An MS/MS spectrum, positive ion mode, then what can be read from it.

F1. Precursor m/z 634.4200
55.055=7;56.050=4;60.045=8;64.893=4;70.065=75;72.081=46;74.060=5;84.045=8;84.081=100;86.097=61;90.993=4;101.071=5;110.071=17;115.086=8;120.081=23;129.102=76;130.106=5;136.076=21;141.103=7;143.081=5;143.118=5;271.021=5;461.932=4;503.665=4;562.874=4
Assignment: No formula scored well. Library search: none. Observed at 223 s.

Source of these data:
Mass spectrometer: Q Exactive
Study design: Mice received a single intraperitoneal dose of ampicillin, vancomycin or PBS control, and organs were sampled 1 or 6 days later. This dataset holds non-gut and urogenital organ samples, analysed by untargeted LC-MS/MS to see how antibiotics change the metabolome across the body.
Run type: blank
Data set: ABX 3D Mouse Plates 22-28
Keywords: 3DMouse
Accession: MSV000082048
